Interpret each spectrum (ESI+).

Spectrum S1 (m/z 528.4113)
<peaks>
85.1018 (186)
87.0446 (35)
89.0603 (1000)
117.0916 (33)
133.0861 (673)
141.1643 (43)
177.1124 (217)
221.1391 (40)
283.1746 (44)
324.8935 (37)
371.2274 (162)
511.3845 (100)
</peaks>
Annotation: Tentatively CCCCCCCCCCOCCOCCOCCOCCOCCOCCOCCOCCO or a related isomer (C26H54O9, [M+NH4]+). RT 9.2 min.
Fragment ions: 85.1018: C6H13+ | 89.0603: C4H9O2+ | 133.0861: C6H13O3+ | 141.1643: C10H21+ | 177.1124: C8H17O4+ | 221.1391: C10H21O5+ | 283.1746: C12H27O7+ | 371.2274: C16H35O9+ | 511.3845: C26H55O9+ loss of NH3
Ranked candidates for C26H54O9 [M+NH4]+: 0.69 CCCCCCCCCCOCCOCCOCCOCCOCCOCCOCCOCCO | 0.31 not listed

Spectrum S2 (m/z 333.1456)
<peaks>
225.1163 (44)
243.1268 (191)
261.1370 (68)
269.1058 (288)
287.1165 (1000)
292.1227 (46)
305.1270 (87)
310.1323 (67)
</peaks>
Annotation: Formula candidates: C17H21N2O5+ 0.09. RT 7.7 min.

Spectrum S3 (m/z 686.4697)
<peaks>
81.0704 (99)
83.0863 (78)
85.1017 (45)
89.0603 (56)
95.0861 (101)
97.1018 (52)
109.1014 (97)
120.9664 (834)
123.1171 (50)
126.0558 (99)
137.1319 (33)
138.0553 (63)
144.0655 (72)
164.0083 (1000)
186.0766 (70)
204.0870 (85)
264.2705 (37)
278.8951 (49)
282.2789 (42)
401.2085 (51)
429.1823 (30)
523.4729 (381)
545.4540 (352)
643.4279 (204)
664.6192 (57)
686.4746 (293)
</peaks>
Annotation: By mass alone: 144.0655 C6H10NO3+, 138.0553 C7H8NO2+, 109.1014 C8H13+, 95.0861 C7H11+, 89.0603 C4H9O2+, 81.0704 C6H9+. RT 10.1 min.

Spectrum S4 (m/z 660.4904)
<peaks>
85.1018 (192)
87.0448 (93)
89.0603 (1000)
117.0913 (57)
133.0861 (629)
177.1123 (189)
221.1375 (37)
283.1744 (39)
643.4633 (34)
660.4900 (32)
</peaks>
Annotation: Tentatively CCCCCCCCCCOCCOCCOCCOCCOCCOCCOCCOCCOCCOCCOCCO or a related isomer (C32H66O12, [M+NH4]+). RT 9.2 min.
Fragment ions: 85.1018: C6H13+ | 87.0448: C4H7O2+ | 89.0603: C4H9O2+ | 117.0913: C6H13O2+ | 133.0861: C6H13O3+ | 177.1123: C8H17O4+ | 660.4900: C32H70NO12+ (precursor)
Ranked candidates for C32H66O12 [M+NH4]+: 0.59 CCCCCCCCCCOCCOCCOCCOCCOCCOCCOCCOCCOCCOCCOCCO | 0.41 not listed

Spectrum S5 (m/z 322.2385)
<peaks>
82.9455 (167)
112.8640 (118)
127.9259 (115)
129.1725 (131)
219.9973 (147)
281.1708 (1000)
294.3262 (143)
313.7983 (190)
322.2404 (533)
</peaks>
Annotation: Best ion formula, uncertain: C19H32NO3+. A better scan would help confirm this. RT 9.4 min.

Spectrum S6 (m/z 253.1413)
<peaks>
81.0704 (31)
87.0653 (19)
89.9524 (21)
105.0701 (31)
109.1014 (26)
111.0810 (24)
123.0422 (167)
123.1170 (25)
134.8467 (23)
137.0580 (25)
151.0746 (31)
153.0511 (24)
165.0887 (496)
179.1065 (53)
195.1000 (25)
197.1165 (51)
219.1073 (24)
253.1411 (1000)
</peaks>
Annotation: Likely formula C12H22O4 ([M+Na]+, ion C12H22NaO4+). RT 4.8 min.
Fragment ions: 81.0704: C6H9+ | 105.0701: C8H9+ | 109.1014: C8H13+ | 111.0810: C7H11O+ | 123.0422: C5H8NaO2+ | 123.1170: C9H15+ | 137.0580: C6H10NaO2+ | 151.0746: C9H11O2+ | 165.0887: C8H14NaO2+ loss of C4H8O2 | 179.1065: C11H15O2+ loss of CH7NaO2 | 195.1000: C9H16NaO3+ loss of C3H6O | 197.1165: C11H17O3+ loss of CH5NaO | 253.1411: C12H22NaO4+ (precursor)
Ranked candidates for C12H22O4 [M+Na]+: 0.14 3-butanoyloxyoctanoic acid, CCCCCC(CC(=O)O)OC(=O)CCC | 0.86 not listed

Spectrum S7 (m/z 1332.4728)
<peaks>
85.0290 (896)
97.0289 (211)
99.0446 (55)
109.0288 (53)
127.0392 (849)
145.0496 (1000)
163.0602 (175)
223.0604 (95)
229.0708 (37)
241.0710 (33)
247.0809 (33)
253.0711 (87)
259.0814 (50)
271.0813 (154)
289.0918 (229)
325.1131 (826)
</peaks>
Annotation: By mass alone: 163.0602 C6H11O5+, 145.0496 C6H9O4+, 127.0392 C6H7O3+, 109.0288 C6H5O2+, 99.0446 C5H7O2+, 97.0289 C5H5O2+, 85.0290 C4H5O2+. Often a marker: 163.0602 (hexose oxonium); isomers are possible. RT 0.4 min.

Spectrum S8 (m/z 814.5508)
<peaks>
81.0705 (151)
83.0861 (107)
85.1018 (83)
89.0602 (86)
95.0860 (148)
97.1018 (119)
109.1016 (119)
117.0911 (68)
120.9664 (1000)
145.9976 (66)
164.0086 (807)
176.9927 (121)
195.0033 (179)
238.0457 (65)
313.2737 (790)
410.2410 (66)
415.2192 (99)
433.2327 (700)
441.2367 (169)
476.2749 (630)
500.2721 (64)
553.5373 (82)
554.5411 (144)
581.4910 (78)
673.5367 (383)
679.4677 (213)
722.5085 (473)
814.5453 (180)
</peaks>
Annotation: By mass alone: 117.0911 C6H13O2+, 109.1016 C8H13+, 97.1018 C7H13+, 95.0860 C7H11+, 89.0602 C4H9O2+, 85.1018 C6H13+, 83.0861 C6H11+. RT 10.0 min.

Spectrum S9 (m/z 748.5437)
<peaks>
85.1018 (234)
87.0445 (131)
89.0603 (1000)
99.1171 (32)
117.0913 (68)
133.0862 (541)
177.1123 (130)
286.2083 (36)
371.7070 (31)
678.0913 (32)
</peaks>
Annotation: Tentatively CCCCCCCCCCOCCOCCOCCOCCOCCOCCOCCOCCOCCOCCOCCOCCOCCO or a related isomer (C36H74O14, [M+NH4]+). Likely class: Organooxygen compounds. RT 9.2 min.
Fragment ions: 85.1018: C6H13+ | 87.0445: C4H7O2+ | 89.0603: C4H9O2+ | 117.0913: C6H13O2+ | 133.0862: C6H13O3+ | 177.1123: C8H17O4+
Ranked candidates for C36H74O14 [M+NH4]+: 0.59 CCCCCCCCCCOCCOCCOCCOCCOCCOCCOCCOCCOCCOCCOCCOCCOCCO | 0.41 not listed

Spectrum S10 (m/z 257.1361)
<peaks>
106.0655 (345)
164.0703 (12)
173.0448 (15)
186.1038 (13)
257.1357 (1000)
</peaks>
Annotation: Best ion formula, uncertain: C11H22NaO5+. Another ion of the same compound would help confirm this. RT 4.3 min.

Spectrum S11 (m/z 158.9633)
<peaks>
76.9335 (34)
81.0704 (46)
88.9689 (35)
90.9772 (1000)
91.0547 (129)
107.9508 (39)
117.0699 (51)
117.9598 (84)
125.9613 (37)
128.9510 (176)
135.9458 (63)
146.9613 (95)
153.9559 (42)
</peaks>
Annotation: Likely inorganic or metal-containing ion. RT 7.3 min.

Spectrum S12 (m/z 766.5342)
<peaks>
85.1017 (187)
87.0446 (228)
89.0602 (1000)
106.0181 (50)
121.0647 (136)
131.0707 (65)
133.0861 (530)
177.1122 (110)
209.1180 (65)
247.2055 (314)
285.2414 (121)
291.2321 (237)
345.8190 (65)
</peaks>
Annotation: Tentatively CCCCCCCCCc1ccc(OCCOCCOCCOCCOCCOCCOCCOCCOCCOCCOCCOCCO)cc1 or a related isomer (C39H72O13, [M+NH4]+). RT 9.6 min.
Fragment ions: 85.1017: C6H13+ | 87.0446: C4H7O2+ | 89.0602: C4H9O2+ | 121.0647: C8H9O+ | 131.0707: C6H11O3+ | 133.0861: C6H13O3+ | 177.1122: C8H17O4+ | 209.1180: C12H17O3+ | 247.2055: C17H27O+ | 291.2321: C19H31O2+
Ranked candidates for C39H72O13 [M+NH4]+: 0.33 CCCCCCCCCc1ccc(OCCOCCOCCOCCOCCOCCOCCOCCOCCOCCOCCOCCO)cc1 | 0.04 CCCCCCC(C)(C)c1ccc(OCCOCCOCCOCCOCCOCCOCCOCCOCCOCCOCCOCCO)cc1 | 0.63 not listed

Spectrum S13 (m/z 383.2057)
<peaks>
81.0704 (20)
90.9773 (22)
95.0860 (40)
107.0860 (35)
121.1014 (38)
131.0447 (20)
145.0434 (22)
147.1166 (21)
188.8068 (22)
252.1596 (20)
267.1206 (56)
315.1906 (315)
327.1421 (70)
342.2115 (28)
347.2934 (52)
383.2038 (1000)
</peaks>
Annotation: Precursor loses C4H8 to 327.1421. By mass alone: 147.1166 C11H15+, 121.1014 C9H13+, 107.0860 C8H11+, 95.0860 C7H11+, 81.0704 C6H9+. RT 9.6 min.

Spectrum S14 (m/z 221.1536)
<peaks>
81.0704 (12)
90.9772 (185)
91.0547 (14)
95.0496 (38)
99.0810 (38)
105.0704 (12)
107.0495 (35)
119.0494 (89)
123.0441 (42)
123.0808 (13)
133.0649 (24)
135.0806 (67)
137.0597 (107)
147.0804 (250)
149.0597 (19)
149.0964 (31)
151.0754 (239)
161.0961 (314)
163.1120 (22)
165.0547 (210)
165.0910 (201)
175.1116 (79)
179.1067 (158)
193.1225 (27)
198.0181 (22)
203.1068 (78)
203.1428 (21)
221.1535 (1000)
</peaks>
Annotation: Likely formula C14H20O2 ([M+H]+, ion C14H21O2+). RT 9.4 min.
Fragment ions: 91.0547: C7H7+ | 95.0496: C6H7O+ | 99.0810: C6H11O+ | 107.0495: C7H7O+ | 119.0494: C8H7O+ | 123.0441: C7H7O2+ loss of C7H14 | 123.0808: C8H11O+ loss of C6H10O | 133.0649: C9H9O+ loss of C5H12O | 135.0806: C9H11O+ loss of C5H10O | 137.0597: C8H9O2+ loss of C6H12 | 147.0804: C10H11O+ loss of C4H10O | 149.0597: C9H9O2+ loss of C5H12 | 149.0964: C10H13O+ loss of C4H8O | 151.0754: C9H11O2+ loss of C5H10 | 161.0961: C11H13O+ loss of C3H8O | 163.1120: C11H15O+ loss of C3H6O | 165.0910: C10H13O2+ loss of C4H8 | 175.1116: C12H15O+ loss of C2H6O | 179.1067: C11H15O2+ loss of C3H6 | 193.1225: C12H17O2+ loss of C2H4 | 203.1428: C14H19O+ loss of H2O | 221.1535: C14H21O2+ (precursor)

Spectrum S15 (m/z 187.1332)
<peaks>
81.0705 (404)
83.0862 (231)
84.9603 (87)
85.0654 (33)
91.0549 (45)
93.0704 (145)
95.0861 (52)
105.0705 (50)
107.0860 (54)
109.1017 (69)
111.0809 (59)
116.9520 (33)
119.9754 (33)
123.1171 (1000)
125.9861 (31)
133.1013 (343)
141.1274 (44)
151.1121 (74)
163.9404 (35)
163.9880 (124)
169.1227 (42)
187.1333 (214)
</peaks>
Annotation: Likely formula C10H18O3 ([M+H]+, ion C10H19O3+). RT 5.3 min.
Fragment ions: 81.0705: C6H9+ | 83.0862: C6H11+ | 91.0549: C7H7+ loss of C3H12O3 | 93.0704: C7H9+ loss of C3H10O3 | 95.0861: C7H11+ loss of C3H8O3 | 105.0705: C8H9+ loss of C2H10O3 | 107.0860: C8H11+ loss of C2H8O3 | 109.1017: C8H13+ loss of C2H6O3 | 111.0809: C7H11O+ loss of C3H8O2 | 123.1171: C9H15+ loss of CH2O2 + H2O | 133.1013: C10H13+ loss of 3 H2O | 141.1274: C9H17O+ loss of CH2O2 | 151.1121: C10H15O+ loss of 2 H2O | 169.1227: C10H17O2+ loss of H2O | 187.1333: C10H19O3+ (precursor)

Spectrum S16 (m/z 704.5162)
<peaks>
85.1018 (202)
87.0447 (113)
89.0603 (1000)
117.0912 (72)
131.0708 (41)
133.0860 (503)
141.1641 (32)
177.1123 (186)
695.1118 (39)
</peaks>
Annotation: Tentatively CCCCCCCCCCOCCOCCOCCOCCOCCOCCOCCOCCOCCOCCOCCOCCO or a related isomer (C34H70O13, [M+NH4]+). RT 9.2 min.
Fragment ions: 85.1018: C6H13+ | 87.0447: C4H7O2+ | 89.0603: C4H9O2+ | 117.0912: C6H13O2+ | 131.0708: C6H11O3+ | 133.0860: C6H13O3+ | 177.1123: C8H17O4+
Ranked candidates for C34H70O13 [M+NH4]+: 0.54 CCCCCCCCCCOCCOCCOCCOCCOCCOCCOCCOCCOCCOCCOCCOCCO | 0.46 not listed

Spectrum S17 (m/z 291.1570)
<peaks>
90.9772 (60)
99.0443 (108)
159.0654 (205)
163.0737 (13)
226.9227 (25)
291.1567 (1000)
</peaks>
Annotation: By mass alone: 159.0654 C7H11O4+, 99.0443 C5H7O2+. RT 5.0 min.

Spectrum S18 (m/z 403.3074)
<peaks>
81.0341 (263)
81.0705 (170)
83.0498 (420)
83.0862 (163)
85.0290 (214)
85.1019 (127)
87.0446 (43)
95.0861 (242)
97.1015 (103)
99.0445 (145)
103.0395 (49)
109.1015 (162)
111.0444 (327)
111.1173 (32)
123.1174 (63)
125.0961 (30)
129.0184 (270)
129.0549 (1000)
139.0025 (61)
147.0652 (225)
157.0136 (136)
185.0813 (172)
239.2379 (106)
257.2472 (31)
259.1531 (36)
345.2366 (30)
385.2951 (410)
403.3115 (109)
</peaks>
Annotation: Likely formula C22H42O6 ([M+H]+, ion C22H43O6+). RT 10.0 min.
Fragment ions: 81.0341: C5H5O+ | 81.0705: C6H9+ | 83.0498: C5H7O+ | 83.0862: C6H11+ | 85.0290: C4H5O2+ | 85.1019: C6H13+ | 87.0446: C4H7O2+ | 95.0861: C7H11+ | 97.1015: C7H13+ | 99.0445: C5H7O2+ | 103.0395: C4H7O3+ | 109.1015: C8H13+ | 111.0444: C6H7O2+ | 123.1174: C9H15+ | 129.0184: C5H5O4+ | 129.0549: C6H9O3+ | 147.0652: C6H11O4+ | 185.0813: C9H13O4+ | 239.2379: C16H31O+ | 385.2951: C22H41O5+ loss of H2O
Ranked candidates: 0.28 Span 40, CCCCCCCCCCCCCCCC(=O)OCC(O)C1OCC(O)C1O as [M+H]+ | 0.18 CCCCCCCCCCCCCCCC(=O)OC(CO)C(O)C(O)C(O)CO as [M+H-H2O]+ | 0.18 CCCCCCCCCCCCCCCC(=O)OC(C(O)CO)C(O)C(O)CO as [M+H-H2O]+ | 0.10 2,3,4,5,6-pentahydroxyhexyl hexadecanoate, CCCCCCCCCCCCCCCC(=O)OCC(O)C(O)C(O)C(O)CO as [M+H-H2O]+ | 0.26 not listed

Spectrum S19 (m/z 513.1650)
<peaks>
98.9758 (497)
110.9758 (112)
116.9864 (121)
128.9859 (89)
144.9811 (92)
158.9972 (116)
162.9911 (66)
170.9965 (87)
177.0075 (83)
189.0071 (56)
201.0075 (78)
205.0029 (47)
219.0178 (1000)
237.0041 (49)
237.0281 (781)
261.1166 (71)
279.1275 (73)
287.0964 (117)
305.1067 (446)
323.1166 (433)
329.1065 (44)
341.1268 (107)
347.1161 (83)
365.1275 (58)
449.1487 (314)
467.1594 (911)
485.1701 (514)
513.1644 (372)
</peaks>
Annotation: Precursor loses CO to 485.1701, CH2O2 to 467.1594, CH2O2 + H2O to 449.1487. RT 3.7 min.

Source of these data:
Source: Mus musculus
Acquired on: Q Exactive
Study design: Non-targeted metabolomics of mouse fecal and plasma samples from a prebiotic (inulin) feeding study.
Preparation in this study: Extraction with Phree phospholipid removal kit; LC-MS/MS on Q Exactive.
Extract: Phree phospholipid removal kit
Treatment: inulin prebiotic
Title: Plasma and Fecal Samples
Keywords: metabolomics, plasma
